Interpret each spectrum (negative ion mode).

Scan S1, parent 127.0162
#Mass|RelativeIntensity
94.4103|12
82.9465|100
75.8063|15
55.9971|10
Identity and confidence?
Likely inorganic or metal-containing ion. A better scan would help confirm this. The spectrum may be mixed. Eluted at 23.5 min. CE 53.

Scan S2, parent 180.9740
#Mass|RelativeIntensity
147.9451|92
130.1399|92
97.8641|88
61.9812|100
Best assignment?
Likely inorganic or metal-containing ion. The spectrum may be mixed. Eluted at 23.3 min. CE 53.

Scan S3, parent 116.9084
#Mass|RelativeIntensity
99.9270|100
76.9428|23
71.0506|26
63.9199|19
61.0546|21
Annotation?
Likely inorganic or metal-containing ion. The spectrum may be mixed. Eluted at 19.8 min. CE 53.

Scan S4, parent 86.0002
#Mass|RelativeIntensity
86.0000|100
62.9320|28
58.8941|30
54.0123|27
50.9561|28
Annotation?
Likely inorganic or metal-containing ion. Eluted at 16.4 min. CE 53.

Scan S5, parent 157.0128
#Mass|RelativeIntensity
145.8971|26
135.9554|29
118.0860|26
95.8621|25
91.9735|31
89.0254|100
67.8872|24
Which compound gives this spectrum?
Likely inorganic or metal-containing ion. Eluted at 22.2 min. CE 53.

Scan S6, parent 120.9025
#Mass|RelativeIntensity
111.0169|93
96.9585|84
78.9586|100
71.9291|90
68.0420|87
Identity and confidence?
Likely inorganic or metal-containing ion. The spectrum may be mixed. Eluted at 18.8 min. CE 53.

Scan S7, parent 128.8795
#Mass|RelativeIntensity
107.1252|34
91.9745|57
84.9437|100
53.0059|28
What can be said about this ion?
Likely inorganic or metal-containing ion. The spectrum may be mixed. Eluted at 20.1 min. CE 53.

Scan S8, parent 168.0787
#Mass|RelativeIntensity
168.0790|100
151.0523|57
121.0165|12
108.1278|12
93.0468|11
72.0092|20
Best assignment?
Mass differences fit NH3 to 151.0523, C2H5NO2 to 93.0468. No formula scored well. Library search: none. Eluted at 16.5 min. CE 53.

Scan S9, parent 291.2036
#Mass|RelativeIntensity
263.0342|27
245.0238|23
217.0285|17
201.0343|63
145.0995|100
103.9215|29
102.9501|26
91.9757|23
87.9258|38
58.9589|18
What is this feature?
The ion at 145.0995 would be the monomer if this is a proton-bound dimer. No formula scored well. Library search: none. The spectrum may be mixed. Eluted at 16.9 min. CE 53.

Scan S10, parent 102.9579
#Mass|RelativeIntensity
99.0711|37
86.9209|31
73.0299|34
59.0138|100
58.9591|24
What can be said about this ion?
No formula scored well. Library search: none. The spectrum may be mixed. Eluted at 25.7 min. CE 53.

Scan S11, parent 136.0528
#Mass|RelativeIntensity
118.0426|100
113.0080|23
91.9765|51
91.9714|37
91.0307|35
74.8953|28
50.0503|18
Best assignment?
Mass differences fit H2O to 118.0426, CH3NO to 91.0307. No formula scored well. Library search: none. Eluted at 16.2 min. CE 53.

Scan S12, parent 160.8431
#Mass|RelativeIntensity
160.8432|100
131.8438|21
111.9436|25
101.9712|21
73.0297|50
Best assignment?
Likely inorganic or metal-containing ion. The spectrum may be mixed. Eluted at 18.2 min. CE 53.

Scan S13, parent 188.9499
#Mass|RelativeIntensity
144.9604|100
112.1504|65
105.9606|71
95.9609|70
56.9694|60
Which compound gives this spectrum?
Likely inorganic or metal-containing ion. Eluted at 18.0 min. CE 53.

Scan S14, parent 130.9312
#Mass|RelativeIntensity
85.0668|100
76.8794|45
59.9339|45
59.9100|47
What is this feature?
Likely inorganic or metal-containing ion. The spectrum may be mixed. Eluted at 22.6 min. CE 53.

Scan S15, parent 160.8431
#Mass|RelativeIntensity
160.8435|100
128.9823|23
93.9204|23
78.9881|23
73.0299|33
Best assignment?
Likely inorganic or metal-containing ion. Eluted at 19.0 min. CE 53.

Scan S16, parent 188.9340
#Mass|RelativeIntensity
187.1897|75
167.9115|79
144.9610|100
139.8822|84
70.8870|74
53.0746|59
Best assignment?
Likely inorganic or metal-containing ion. The spectrum may be mixed. Eluted at 18.7 min. CE 53.

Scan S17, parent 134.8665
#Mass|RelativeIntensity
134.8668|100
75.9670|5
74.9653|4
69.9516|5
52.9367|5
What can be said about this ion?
Likely inorganic or metal-containing ion. Eluted at 21.8 min. CE 53.

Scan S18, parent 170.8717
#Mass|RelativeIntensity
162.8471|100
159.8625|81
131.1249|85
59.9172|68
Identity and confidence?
Likely inorganic or metal-containing ion. Eluted at 20.4 min. CE 53.

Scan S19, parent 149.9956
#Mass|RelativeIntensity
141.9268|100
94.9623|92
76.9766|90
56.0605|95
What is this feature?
Likely inorganic or metal-containing ion. Eluted at 14.9 min. CE 53.

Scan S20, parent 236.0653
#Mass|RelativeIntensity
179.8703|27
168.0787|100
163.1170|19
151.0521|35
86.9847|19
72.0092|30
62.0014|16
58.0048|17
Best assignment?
Tentative composition C8H11N3NaO4-. Another ion of the same compound would help confirm this. Eluted at 16.6 min. CE 53.
Fragment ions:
  168.0787 C7H10N3O2- (CHNaO2 lost)
  151.0521 C7H7N2O2- (CH4NNaO2 lost)
  86.9847 C4NaO-
  72.0092 C2H2NO2-
  62.0014 C2HNNa-

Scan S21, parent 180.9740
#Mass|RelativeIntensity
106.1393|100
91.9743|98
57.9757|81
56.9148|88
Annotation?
Likely inorganic or metal-containing ion. The spectrum may be mixed. Eluted at 22.2 min. CE 53.

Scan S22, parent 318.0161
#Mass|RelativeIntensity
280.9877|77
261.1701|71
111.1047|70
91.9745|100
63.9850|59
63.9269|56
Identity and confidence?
Likely inorganic or metal-containing ion. Eluted at 17.3 min. CE 53.

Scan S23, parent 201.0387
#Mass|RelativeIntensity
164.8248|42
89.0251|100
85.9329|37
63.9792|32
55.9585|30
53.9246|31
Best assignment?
Likely inorganic or metal-containing ion. Eluted at 26.5 min. CE 53.

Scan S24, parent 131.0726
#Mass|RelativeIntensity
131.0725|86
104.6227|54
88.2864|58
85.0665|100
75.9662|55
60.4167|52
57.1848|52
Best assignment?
Tentative composition C6H11O3-. Much of the strong signal is not assigned to this ion. The spectrum may be mixed. Eluted at 21.9 min. CE 53.

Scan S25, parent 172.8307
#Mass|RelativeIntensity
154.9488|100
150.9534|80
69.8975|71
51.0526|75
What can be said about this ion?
Likely inorganic or metal-containing ion. Eluted at 26.3 min. CE 53.

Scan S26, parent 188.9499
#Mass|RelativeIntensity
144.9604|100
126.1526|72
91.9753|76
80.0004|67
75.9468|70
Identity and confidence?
Likely inorganic or metal-containing ion. Eluted at 17.6 min. CE 53.

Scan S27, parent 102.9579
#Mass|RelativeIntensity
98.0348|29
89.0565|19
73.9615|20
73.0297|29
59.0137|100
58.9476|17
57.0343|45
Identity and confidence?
No formula scored well. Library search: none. The spectrum may be mixed. Eluted at 21.7 min. CE 53.

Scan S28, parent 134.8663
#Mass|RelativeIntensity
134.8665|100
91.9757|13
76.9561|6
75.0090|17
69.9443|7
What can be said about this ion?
Likely inorganic or metal-containing ion. Eluted at 15.6 min. CE 53.

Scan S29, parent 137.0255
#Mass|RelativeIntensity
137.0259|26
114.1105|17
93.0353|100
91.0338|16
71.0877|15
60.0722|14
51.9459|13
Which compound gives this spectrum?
Mass differences fit CO2 to 93.0353. No formula scored well. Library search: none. The spectrum may be mixed. Eluted at 24.9 min. CE 53.

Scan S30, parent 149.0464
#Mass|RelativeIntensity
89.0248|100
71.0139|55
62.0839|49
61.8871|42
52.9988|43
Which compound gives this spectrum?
Tentative composition C6H5N4O-. Much of the strong signal is not assigned to this ion. Eluted at 16.8 min. CE 53.

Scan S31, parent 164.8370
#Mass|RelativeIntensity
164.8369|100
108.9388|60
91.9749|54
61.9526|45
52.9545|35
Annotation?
Likely inorganic or metal-containing ion. Eluted at 20.4 min. CE 53.

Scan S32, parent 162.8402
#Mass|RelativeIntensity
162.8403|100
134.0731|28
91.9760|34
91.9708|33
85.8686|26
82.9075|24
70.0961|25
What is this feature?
Likely inorganic or metal-containing ion. Eluted at 18.2 min. CE 53.

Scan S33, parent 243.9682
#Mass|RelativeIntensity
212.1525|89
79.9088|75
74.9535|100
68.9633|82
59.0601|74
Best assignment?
Likely inorganic or metal-containing ion. Eluted at 13.8 min. CE 53.

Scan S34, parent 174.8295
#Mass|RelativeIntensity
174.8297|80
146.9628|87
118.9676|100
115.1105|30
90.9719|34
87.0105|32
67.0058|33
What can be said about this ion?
Likely inorganic or metal-containing ion. The spectrum may be mixed. Eluted at 25.1 min. CE 53.

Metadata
Organism or sample type: Rattus norvegicus
Mass spectrometer: Thermo Q Exactive Orbitrap
Preparation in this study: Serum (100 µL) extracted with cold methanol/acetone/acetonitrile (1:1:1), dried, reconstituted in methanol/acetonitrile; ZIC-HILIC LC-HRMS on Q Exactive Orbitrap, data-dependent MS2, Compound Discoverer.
Time: 3 weeks treatment
Dose: 15 mg/kg/day
Treatment: fluoxetine
Material: serum
Health: control (group housed)
Study: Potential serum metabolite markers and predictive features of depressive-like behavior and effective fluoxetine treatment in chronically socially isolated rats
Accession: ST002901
